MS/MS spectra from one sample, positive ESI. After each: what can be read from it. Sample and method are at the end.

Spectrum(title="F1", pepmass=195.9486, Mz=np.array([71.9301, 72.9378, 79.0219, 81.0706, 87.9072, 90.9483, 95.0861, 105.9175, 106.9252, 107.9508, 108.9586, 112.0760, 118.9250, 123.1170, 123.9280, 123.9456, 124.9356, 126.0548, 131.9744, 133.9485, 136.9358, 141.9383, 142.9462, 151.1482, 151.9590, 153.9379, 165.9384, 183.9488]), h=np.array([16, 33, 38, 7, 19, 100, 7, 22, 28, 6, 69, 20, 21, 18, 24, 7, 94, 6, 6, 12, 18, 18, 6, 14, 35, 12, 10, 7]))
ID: Likely inorganic or metal-containing ion. Retention 42 s.

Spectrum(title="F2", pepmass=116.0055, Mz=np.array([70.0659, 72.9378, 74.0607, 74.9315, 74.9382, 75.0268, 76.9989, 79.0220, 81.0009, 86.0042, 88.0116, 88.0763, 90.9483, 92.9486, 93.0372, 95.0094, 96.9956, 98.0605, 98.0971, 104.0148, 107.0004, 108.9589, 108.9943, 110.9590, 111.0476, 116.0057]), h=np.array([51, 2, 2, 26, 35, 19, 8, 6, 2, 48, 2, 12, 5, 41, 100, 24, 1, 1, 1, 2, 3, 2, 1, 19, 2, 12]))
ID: Not annotated. Retention 44 s.

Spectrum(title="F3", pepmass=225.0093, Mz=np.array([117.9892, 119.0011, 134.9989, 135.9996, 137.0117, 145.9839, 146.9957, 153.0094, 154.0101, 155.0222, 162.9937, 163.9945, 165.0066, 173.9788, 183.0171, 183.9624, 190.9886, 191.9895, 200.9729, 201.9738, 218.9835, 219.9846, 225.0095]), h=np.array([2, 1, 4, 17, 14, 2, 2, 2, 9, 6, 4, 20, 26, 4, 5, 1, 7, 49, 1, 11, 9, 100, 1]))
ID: Best ion formula, uncertain: C7H10KN2O2S+. This spectrum alone may not be enough to confirm it. Some main peaks are unassigned, so the spectrum may be mixed. Retention 53 s.

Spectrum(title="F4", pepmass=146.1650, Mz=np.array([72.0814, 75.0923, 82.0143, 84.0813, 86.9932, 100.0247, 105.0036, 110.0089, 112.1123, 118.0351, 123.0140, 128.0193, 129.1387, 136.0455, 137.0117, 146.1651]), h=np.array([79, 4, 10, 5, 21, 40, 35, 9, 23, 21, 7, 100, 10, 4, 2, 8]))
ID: Ion formula C7H20N3+; adduct and structure open. Some main peaks are unassigned, so the spectrum may be mixed. Retention 53 s.

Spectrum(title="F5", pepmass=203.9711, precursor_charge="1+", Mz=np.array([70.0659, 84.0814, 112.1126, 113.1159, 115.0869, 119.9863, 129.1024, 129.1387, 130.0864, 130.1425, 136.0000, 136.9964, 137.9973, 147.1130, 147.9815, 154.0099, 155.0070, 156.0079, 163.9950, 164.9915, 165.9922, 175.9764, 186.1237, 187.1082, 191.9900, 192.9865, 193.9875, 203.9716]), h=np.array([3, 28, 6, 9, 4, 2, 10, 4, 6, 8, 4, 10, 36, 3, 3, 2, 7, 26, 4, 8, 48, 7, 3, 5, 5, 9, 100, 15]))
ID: Unknown. Retention 61 s.

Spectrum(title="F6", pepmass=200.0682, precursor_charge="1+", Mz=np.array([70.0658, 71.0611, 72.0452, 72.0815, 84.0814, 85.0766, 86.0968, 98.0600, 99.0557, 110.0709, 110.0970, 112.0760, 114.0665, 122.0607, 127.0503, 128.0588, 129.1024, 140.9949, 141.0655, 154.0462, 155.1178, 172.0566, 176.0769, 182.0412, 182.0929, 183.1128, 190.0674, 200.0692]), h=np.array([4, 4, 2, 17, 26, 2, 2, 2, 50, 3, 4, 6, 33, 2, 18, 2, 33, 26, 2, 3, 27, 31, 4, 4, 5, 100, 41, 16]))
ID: Ion formula C7H15KNO3+; adduct and structure open. This ion alone may not settle the call. Some main peaks are unassigned, so the spectrum may be mixed. Retention 68 s.

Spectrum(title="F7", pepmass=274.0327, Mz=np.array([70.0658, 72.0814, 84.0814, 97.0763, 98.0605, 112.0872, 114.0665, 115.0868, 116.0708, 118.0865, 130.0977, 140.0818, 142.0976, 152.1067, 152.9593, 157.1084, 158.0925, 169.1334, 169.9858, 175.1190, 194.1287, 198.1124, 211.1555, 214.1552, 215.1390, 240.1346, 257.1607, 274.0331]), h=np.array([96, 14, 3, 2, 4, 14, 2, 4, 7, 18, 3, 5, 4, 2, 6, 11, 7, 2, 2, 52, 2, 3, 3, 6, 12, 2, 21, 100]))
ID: Low-mass fragments fit 118.0865 C5H12NO2+, 116.0708 C5H10NO2+, 72.0814 C4H10N+, 70.0658 C4H8N+. Retention 71 s.

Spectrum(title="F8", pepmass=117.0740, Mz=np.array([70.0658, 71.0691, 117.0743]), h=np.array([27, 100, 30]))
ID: Best ion formula, uncertain: C5H10NO2+. The selected precursor is its M+1 isotope peak. Retention 73 s.

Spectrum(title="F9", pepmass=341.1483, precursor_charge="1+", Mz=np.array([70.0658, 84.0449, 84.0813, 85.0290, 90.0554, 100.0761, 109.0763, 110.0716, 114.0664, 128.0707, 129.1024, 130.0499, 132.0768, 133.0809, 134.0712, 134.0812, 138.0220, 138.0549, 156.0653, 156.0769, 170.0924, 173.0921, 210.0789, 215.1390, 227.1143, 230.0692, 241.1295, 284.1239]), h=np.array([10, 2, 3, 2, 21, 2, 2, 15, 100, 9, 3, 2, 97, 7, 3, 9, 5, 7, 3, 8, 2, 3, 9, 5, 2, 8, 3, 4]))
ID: Low-mass fragments fit 156.0769 C6H10N3O2+, 138.0549 C7H8NO2+, 134.0812 C5H12NO3+, 128.0707 C6H10NO2+, 114.0664 C4H8N3O+, 110.0716 C5H8N3+, 90.0554 C3H8NO2+, 70.0658 C4H8N+. Retention 75 s.

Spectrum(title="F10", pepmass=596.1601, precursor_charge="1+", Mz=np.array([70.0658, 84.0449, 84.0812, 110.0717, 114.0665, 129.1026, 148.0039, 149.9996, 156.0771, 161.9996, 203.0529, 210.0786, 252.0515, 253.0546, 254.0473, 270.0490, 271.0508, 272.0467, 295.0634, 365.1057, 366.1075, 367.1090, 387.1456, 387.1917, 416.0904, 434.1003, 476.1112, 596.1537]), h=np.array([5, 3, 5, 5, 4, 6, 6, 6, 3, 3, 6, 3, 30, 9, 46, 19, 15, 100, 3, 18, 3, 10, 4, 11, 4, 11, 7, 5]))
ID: Low-mass fragments fit 129.1026 C6H13N2O+, 84.0812 C5H10N+. Retention 75 s.

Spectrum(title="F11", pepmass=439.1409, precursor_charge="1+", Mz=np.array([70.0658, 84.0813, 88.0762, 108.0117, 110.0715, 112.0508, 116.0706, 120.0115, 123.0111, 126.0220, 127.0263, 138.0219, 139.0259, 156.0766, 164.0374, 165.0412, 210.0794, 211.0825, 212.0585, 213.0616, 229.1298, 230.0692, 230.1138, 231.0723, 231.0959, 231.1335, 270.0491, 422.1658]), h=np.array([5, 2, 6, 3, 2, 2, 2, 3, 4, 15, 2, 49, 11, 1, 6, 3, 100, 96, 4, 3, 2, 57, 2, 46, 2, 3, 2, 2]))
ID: Low-mass fragments fit 88.0762 C4H10NO+, 70.0658 C4H8N+. Retention 78 s.

Spectrum(title="F12", pepmass=338.1449, precursor_charge="1+", Mz=np.array([70.0658, 83.0610, 84.0450, 84.0813, 85.0289, 95.0609, 96.0449, 96.0688, 109.0764, 110.0716, 126.1026, 127.0728, 129.0660, 129.1024, 136.0758, 138.0552, 153.0657, 156.0768, 164.0818, 169.0607, 170.0924, 175.1190, 183.0761, 210.0786, 272.0469, 292.1404, 320.1346, 338.1458]), h=np.array([8, 12, 14, 4, 3, 6, 4, 4, 19, 100, 5, 15, 31, 4, 14, 9, 4, 55, 4, 6, 8, 10, 7, 5, 7, 16, 5, 91]), label=["C4H8N+", "C4H7N2+", "C4H6NO+", "C5H10N+", "", "C5H7N2+", "C5H6NO+", "", "C6H9N2+", "C5H8N3+", "C6H12N3+", "", "C5H9N2O2+", "C6H13N2O+", "C8H10NO+", "C7H8NO2+", "C7H9N2O2+", "C6H10N3O2+", "C8H10N3O+", "C7H9N2O3+", "C7H12N3O2+", "C6H15N4O2+", "C8H11N2O3+", "C11H8N5+", "", "C13H18N5O3+ (loss of CH2O2)", "", "C14H20N5O5+ (precursor)"])
ID: Ion C14H20N5O5+, likely [M+H]+ of C14H19N5O5; structure open. Retention 80 s.

Spectrum(title="F13", pepmass=458.1848, precursor_charge="1+", Mz=np.array([70.0658, 72.0815, 73.0291, 81.0342, 85.0290, 97.0289, 110.0717, 116.0709, 118.0865, 127.0392, 134.0448, 138.0222, 145.0495, 148.0604, 210.0794, 211.0829, 212.0743, 218.0681, 230.0693, 245.0505, 247.1281, 248.0352, 249.0386, 249.1102, 250.0593, 268.0700, 292.0697, 322.0807]), h=np.array([39, 17, 3, 2, 15, 8, 2, 100, 8, 7, 3, 3, 3, 5, 42, 4, 16, 2, 7, 3, 6, 18, 18, 4, 43, 10, 12, 4]), label=["C4H8N+", "C4H10N+", "", "", "C4H5O2+", "C5H5O2+", "", "C5H10NO2+", "C5H12NO2+", "C6H7O3+", "", "", "", "C5H10NO4+", "", "", "", "", "", "", "", "", "", "", "", "", "", ""])
ID: Best ion formula, uncertain: C17H32NO13+. This scan alone may not settle the call. Retention 81 s.

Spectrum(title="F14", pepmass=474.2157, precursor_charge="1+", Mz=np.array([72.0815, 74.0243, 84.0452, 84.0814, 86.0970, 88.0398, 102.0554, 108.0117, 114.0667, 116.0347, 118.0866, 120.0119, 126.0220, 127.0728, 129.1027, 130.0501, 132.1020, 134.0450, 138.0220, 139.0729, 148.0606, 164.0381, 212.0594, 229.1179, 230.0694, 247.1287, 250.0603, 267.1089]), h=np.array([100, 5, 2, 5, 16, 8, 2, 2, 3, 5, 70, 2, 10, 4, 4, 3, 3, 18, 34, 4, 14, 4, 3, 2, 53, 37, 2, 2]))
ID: Low-mass fragments fit 148.0606 C5H10NO4+, 118.0866 C5H12NO2+, 88.0398 C3H6NO2+, 86.0970 C5H12N+, 84.0814 C5H10N+, 74.0243 C2H4NO2+, 72.0815 C4H10N+. Retention 89 s.

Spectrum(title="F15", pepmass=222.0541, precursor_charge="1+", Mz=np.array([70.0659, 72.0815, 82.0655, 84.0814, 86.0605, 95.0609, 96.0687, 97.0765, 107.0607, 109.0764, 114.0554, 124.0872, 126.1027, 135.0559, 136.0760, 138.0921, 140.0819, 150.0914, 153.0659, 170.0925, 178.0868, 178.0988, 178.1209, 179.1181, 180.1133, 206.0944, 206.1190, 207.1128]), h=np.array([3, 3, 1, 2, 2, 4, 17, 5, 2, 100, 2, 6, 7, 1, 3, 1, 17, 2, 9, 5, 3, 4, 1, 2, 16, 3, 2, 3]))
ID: Low-mass fragments fit 140.0819 C6H10N3O+, 126.1027 C6H12N3+, 124.0872 C6H10N3+, 97.0765 C5H9N2+. Candidate ion formulas, none certain: C9H9ClN5+, score 0.19. Retention 90 s.

Spectrum(title="F16", pepmass=299.1345, precursor_charge="1+", Mz=np.array([70.0659, 72.0815, 84.0814, 86.0606, 95.0608, 110.0717, 111.0751, 114.0666, 118.0867, 127.0869, 130.0864, 139.0505, 144.0658, 144.1131, 152.9900, 154.0613, 156.0769, 157.0813, 158.0819, 158.1175, 169.0973, 176.9892, 184.1085, 186.0872, 195.0362, 242.1145, 255.1362, 283.1367]), h=np.array([39, 7, 18, 10, 7, 100, 29, 10, 20, 8, 7, 9, 7, 7, 19, 7, 45, 18, 26, 15, 7, 7, 8, 7, 10, 6, 6, 11]), label=["C4H8N+", "C4H10N+", "C5H10N+", "C4H8NO+", "C5H7N2+", "C5H8N3+", "", "C4H8N3O+", "C5H12NO2+", "C6H11N2O+", "C6H12NO2+", "C6H7N2O2+", "C6H10NO3+", "C6H14N3O+", "", "C6H8N3O2+", "C6H10N3O2+", "", "C7H12NO3+", "C8H16NO2+", "C8H13N2O2+", "", "C8H14N3O2+", "C7H12N3O3+", "", "C10H16N3O4+ (loss of C2H3NO)", "", ""])
ID: Best ion formula, uncertain: C12H19N4O5+. Retention 91 s.

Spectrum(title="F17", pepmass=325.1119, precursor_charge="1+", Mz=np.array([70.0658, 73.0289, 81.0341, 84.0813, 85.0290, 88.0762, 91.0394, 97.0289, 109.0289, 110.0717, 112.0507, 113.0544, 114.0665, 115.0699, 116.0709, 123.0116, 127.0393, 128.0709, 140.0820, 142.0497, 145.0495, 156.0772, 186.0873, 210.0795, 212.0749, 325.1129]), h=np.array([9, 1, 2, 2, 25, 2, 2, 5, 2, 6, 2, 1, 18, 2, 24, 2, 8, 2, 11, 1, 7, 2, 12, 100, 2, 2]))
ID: Low-mass fragments fit 140.0820 C6H10N3O+, 127.0393 C6H7O3+, 116.0709 C5H10NO2+, 114.0665 C4H8N3O+, 110.0717 C5H8N3+, 97.0289 C5H5O2+, 85.0290 C4H5O2+, 70.0658 C4H8N+. Retention 94 s.

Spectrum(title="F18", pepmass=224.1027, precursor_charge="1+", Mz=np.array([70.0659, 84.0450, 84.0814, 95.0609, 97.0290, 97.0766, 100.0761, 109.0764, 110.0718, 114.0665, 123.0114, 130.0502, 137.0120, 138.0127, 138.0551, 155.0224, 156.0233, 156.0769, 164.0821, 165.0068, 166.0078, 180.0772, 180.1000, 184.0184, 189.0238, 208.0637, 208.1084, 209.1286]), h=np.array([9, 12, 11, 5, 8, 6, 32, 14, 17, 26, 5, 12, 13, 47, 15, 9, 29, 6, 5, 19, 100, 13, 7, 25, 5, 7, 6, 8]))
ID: Ion formula C10H14N3O3+; adduct and structure open. This scan alone may not settle the call. Some main peaks are unassigned, so the spectrum may be mixed. Retention 95 s.

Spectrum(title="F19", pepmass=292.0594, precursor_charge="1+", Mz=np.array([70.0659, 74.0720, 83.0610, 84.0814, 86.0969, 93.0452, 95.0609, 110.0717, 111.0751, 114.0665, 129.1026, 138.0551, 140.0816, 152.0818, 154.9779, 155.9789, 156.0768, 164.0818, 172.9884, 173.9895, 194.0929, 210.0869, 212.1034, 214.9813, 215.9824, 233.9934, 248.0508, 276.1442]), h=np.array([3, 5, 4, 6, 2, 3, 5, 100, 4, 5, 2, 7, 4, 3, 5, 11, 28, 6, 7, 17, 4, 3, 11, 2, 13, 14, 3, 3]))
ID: Mass differences fit SO3 to 212.1034. Low-mass fragments fit 156.0768 C6H10N3O2+, 138.0551 C7H8NO2+, 110.0717 C5H8N3+, 84.0814 C5H10N+, 74.0720 C2H8N3+. Candidate ion formulas, none certain: C9H14N3O6S+, score 0.33; C12H11ClN5O2+, score 0.17. Retention 96 s.

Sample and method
Instrument: Q Exactive
Study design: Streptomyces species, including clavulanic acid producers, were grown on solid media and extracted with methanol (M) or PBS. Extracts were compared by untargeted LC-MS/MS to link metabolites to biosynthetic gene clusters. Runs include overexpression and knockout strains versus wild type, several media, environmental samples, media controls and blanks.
Extract: methanol
Medium: SY
Run type: medium control
Project: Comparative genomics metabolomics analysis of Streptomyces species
